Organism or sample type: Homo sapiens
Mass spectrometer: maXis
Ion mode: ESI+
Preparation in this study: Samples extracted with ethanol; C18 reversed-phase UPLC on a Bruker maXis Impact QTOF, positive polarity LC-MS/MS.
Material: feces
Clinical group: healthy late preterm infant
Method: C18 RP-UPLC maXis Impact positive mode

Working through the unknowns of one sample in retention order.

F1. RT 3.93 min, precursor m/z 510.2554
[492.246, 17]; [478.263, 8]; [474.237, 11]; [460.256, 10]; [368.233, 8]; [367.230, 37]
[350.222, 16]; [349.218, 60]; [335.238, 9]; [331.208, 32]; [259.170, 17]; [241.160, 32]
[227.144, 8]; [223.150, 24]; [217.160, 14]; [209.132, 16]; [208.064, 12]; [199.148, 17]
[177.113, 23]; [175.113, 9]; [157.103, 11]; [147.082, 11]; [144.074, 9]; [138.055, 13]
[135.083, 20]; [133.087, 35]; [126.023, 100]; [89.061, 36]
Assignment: Tentatively Taurodehydrocholic acid, CC(CCC(=O)NCCS(=O)(=O)O)C1CCC2C3C(=O)CC4CC(=O)CCC4(C)C3CC(=O)C12C or a related isomer (C26H39NO7S, [M+H]+).
Assigned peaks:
  492.246 C26H38NO6S+ (H2O lost)
  474.237 C26H36NO5S+ (2 H2O lost)
  259.170 C17H23O2+
  227.144 C16H19O+
  217.160 C15H21O+
  209.132 C16H17+
  208.064 C7H14NO4S+
  199.148 C15H19+
  175.113 C12H15O+
  157.103 C12H13+
  147.082 C10H11O+
  138.055 C7H8NO2+
  126.023 C2H8NO3S+

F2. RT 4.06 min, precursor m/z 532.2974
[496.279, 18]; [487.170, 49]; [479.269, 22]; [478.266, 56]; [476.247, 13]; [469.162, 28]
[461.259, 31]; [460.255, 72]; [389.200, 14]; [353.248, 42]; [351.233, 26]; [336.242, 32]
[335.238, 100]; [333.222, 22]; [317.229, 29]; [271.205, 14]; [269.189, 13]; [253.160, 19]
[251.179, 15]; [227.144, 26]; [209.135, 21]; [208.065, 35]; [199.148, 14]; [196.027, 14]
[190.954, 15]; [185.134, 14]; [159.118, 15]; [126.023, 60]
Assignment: Tentative composition C26H46NO8S+.
Assigned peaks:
  496.279 C26H42NO6S+ (2 H2O lost)
  478.266 C26H40NO5S+ (3 H2O lost)
  460.255 C26H38NO4S+ (H8O4 lost)
  389.200 C19H33O6S+
  271.205 C19H27O+
  269.189 C19H25O+
  251.179 C19H23+
  227.144 C16H19O+
  208.065 C7H14NO4S+
  199.148 C15H19+
  196.027 C5H10NO5S+
  185.134 C14H17+
  159.118 C12H15+
  126.023 C2H8NO3S+

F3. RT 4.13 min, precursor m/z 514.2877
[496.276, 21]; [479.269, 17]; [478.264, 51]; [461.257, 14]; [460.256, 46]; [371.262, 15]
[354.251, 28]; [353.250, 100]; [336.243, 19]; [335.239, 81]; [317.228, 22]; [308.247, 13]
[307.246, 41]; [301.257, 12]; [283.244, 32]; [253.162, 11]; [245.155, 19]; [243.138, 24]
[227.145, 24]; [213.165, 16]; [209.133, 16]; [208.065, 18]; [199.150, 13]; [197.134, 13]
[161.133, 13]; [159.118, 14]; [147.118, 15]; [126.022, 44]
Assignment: [M+H]+ of C26H43NO7S; best candidate, uncertain: 7-oxo-taurodeoxycholate, CC(CCC(=O)NCCS(=O)(=O)O)C1CCC2C3C(=O)CC4CC(O)CCC4(C)C3CC(O)C12C.
Structure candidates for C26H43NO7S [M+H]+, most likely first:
  67% 7-oxo-taurodeoxycholate, CC(CCC(=O)NCCS(=O)(=O)O)C1CCC2C3C(=O)CC4CC(O)CCC4(C)C3CC(O)C12C
  33% something else
Assigned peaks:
  496.276 C26H42NO6S+ (H2O lost)
  478.264 C26H40NO5S+ (2 H2O lost)
  460.256 C26H38NO4S+ (3 H2O lost)
  245.155 C16H21O2+
  243.138 C16H19O2+
  213.165 C16H21+
  209.133 C16H17+
  208.065 C7H14NO4S+
  199.150 C15H19+
  197.134 C15H17+
  161.133 C12H17+
  159.118 C12H15+
  147.118 C11H15+
  126.022 C2H8NO3S+

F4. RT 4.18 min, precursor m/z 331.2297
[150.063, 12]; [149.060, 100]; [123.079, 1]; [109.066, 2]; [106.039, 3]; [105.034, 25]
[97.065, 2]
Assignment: Tentatively hydroxyprogesterone, CC(=O)C1(O)CCC2C3CCC4=CC(=O)CCC4(C)C3CCC21C or a related isomer (C21H30O3, [M+H]+). This scan alone may not settle the call.
Structure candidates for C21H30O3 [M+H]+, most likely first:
  27% hydroxyprogesterone, CC(=O)C1(O)CCC2C3CCC4=CC(=O)CCC4(C)C3CCC21C
  20% 16alpha-hydroxyprogesterone, CC(=O)C1C(O)CC2C3CCC4=CC(=O)CCC4(C)C3CCC21C
  5% CC(=O)C1CCC2(O)C3CCC4=CC(=O)CCC4(C)C3CCC12C
  4% 15beta-Hydroxyprogesterone, CC(=O)C1CC(O)C2C3CCC4=CC(=O)CCC4(C)C3CCC12C
  4% 12b-hydroxy-pregn-4-en-3,20-dione, CC(=O)C1CCC2C3CCC4=CC(=O)CCC4(C)C3CC(O)C12C
  40% something else
Assigned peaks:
  149.060 C9H9O2+
  105.034 C7H5O+

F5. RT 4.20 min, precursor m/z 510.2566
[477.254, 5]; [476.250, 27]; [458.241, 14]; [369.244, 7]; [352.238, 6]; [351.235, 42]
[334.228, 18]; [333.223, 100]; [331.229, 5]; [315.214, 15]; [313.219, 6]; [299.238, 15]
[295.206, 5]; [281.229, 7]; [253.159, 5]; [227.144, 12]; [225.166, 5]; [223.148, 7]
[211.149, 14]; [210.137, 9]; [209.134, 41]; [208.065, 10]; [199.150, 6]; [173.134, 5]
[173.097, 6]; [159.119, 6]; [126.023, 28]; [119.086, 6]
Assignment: Formula candidates: C26H40NO7S+ (score 0.31, explains 100%).

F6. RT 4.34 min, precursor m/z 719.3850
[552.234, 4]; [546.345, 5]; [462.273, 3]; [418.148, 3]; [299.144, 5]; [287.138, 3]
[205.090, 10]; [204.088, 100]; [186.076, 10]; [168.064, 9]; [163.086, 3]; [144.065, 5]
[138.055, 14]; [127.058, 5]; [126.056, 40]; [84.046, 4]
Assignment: Tentative composition C34H59N2O12S+.
Assigned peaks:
  204.088 C8H14NO5+
  186.076 C8H12NO4+
  144.065 C6H10NO3+
  138.055 C7H8NO2+
  126.056 C6H8NO2+

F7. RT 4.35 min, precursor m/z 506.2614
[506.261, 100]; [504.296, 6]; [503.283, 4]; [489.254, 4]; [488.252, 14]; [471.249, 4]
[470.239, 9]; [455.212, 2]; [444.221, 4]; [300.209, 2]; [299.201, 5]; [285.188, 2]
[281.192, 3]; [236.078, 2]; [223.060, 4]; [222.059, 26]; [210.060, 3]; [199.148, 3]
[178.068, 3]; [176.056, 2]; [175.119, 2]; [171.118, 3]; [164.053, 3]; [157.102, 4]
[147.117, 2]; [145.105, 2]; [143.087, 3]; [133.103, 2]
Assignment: Neutral losses: H2O to 488.252, 2 H2O to 470.239. Formula candidates: C27H40NO6S+ (score 0.31, explains 90%).

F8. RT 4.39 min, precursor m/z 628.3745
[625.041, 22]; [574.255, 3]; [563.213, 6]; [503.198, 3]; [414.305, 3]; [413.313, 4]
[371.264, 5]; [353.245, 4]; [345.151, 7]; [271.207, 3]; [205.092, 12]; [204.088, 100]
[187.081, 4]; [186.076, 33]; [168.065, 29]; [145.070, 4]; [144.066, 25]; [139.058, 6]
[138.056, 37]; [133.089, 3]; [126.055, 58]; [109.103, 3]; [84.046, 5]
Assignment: Ion C32H54NO11+, likely [M+H]+ of C32H53NO11; structure open. This scan alone may not settle the call.
Assigned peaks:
  371.264 C24H35O3+
  345.151 C23H21O3+
  204.088 C8H14NO5+
  186.076 C8H12NO4+
  168.065 C8H10NO3+
  144.066 C6H10NO3+
  138.056 C7H8NO2+
  126.055 C6H8NO2+
  84.046 C4H6NO+

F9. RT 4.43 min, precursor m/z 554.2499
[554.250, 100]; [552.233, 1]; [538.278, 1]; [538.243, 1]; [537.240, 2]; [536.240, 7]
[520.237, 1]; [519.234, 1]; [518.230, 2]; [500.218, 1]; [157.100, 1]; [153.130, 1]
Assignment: Neutral losses: H2O to 536.240, 2 H2O to 518.230, 3 H2O to 500.218. Formula candidates: C23H40NO14+ (score 0.63, explains 87%). If right, neutral C23H39NO14, [M+H]+. If C23H40NO14+: fragment formulas: 536.240 C23H38NO13+, 518.230 C23H36NO12+, 500.218 C23H34NO11+, 157.100 C12H13+, 153.130 C10H17O+.

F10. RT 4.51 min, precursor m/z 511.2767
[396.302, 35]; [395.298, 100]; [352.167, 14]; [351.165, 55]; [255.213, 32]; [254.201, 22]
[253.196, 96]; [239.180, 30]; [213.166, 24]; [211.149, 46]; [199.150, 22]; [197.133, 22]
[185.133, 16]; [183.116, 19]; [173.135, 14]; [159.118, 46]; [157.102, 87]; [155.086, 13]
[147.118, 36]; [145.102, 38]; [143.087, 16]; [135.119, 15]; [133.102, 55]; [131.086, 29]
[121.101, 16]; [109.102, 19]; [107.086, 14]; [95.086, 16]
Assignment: Ion C27H43O7S+, likely [M+H]+ of C27H42O7S; structure open.
Assigned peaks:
  395.298 C24H43O2S+
  351.165 C19H27O4S+
  253.196 C19H25+
  239.180 C18H23+
  211.149 C16H19+
  197.133 C15H17+
  185.133 C14H17+
  183.116 C14H15+
  159.118 C12H15+
  157.102 C12H13+
  155.086 C12H11+
  147.118 C11H15+
  145.102 C11H13+
  143.087 C11H11+
  135.119 C10H15+
  133.102 C10H13+
  131.086 C10H11+
  121.101 C9H13+
  109.102 C8H13+
  107.086 C8H11+
  95.086 C7H11+

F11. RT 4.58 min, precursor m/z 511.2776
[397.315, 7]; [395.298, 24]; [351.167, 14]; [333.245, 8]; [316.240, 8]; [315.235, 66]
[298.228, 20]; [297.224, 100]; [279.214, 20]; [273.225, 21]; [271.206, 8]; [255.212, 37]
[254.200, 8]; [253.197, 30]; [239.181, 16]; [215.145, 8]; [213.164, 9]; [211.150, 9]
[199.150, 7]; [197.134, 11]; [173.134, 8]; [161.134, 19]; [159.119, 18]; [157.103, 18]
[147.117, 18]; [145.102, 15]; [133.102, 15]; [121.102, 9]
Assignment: Tentative composition C27H43O7S+. This scan alone may not settle the call.
Assigned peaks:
  395.298 C24H43O2S+
  351.167 C19H27O4S+
  271.206 C19H27O+
  213.164 C16H21+
  211.150 C16H19+
  199.150 C15H19+
  161.134 C12H17+
  159.119 C12H15+
  157.103 C12H13+
  147.117 C11H15+
  145.102 C11H13+
  133.102 C10H13+
  121.102 C9H13+

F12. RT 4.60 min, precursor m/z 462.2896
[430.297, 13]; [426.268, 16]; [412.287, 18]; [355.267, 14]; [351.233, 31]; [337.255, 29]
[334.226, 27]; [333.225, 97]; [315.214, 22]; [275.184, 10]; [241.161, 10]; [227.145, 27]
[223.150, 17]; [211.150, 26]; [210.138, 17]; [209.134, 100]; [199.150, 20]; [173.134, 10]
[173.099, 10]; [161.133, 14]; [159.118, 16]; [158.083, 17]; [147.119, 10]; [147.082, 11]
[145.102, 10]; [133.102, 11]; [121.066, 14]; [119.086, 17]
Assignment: Ion C26H40NO6+, likely [M+H]+ of C26H39NO6; structure open.
Structure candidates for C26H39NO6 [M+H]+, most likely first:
  10% CC(CCC(=O)NCC(=O)O)C1CCC2C3C(O)CC4CC(=O)C=CC4(C)C3CC(O)C12C (in silico)
  90% something else
Assigned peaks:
  426.268 C26H36NO4+ (2 H2O lost)
  355.267 C24H35O2+
  351.233 C24H31O2+
  337.255 C24H33O+
  315.214 C24H27+
  275.184 C14H27O5+
  241.161 C17H21O+
  227.145 C16H19O+
  223.150 C17H19+
  211.150 C16H19+
  209.134 C16H17+
  199.150 C15H19+
  173.134 C13H17+
  173.099 C12H13O+
  161.133 C12H17+
  159.118 C12H15+
  158.083 C7H12NO3+
  147.119 C11H15+
  147.082 C10H11O+
  145.102 C11H13+
  133.102 C10H13+
  121.066 C8H9O+
  119.086 C9H11+

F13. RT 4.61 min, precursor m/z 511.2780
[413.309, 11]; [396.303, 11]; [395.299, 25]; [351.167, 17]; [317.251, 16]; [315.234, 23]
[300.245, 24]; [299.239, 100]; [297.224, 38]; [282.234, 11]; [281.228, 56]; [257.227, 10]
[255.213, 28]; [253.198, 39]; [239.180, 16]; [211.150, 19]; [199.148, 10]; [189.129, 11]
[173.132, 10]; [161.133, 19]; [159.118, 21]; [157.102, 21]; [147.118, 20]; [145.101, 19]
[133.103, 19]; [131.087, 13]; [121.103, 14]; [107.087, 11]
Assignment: Tentative composition C27H43O7S+. This scan alone may not settle the call.
Assigned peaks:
  413.309 C27H41O3+ (H2O4S lost)
  395.299 C24H43O2S+
  351.167 C19H27O4S+
  257.227 C19H29+
  239.180 C18H23+
  199.148 C15H19+
  189.129 C13H17O+
  173.132 C13H17+
  161.133 C12H17+
  159.118 C12H15+
  157.102 C12H13+
  147.118 C11H15+
  145.101 C11H13+
  131.087 C10H11+
  121.103 C9H13+
  107.087 C8H11+

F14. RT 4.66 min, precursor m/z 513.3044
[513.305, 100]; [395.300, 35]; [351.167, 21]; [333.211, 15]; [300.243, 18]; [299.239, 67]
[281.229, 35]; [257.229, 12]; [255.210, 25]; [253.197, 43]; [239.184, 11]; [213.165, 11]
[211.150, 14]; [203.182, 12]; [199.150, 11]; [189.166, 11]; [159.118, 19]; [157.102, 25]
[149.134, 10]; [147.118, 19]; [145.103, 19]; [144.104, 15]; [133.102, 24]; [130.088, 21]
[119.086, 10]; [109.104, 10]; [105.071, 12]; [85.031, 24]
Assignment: Fragments with one fitting formula: 149.134 C11H17+, 85.031 C4H5O2+. Formula candidates: C22H45N2O11+ (score 0.13, explains 100%).

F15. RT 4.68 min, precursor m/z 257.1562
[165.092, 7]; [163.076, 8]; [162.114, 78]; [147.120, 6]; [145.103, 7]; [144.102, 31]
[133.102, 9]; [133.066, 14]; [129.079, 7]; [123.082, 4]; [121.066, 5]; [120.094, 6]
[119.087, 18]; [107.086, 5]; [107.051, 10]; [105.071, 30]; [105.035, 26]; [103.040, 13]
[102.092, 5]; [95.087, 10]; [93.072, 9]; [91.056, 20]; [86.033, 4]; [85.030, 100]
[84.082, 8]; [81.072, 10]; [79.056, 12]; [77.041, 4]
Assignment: The ion is C17H21O2+. This scan alone may not settle the call.
Assigned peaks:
  165.092 C10H13O2+ (C7H8 lost)
  163.076 C10H11O2+ (C7H10 lost)
  133.102 C10H13+
  133.066 C9H9O+
  123.082 C8H11O+
  121.066 C8H9O+
  119.087 C9H11+
  107.086 C8H11+
  107.051 C7H7O+
  105.071 C8H9+
  105.035 C7H5O+
  95.087 C7H11+
  93.072 C7H9+
  91.056 C7H7+
  85.030 C4H5O2+
  81.072 C6H9+
  79.056 C6H7+
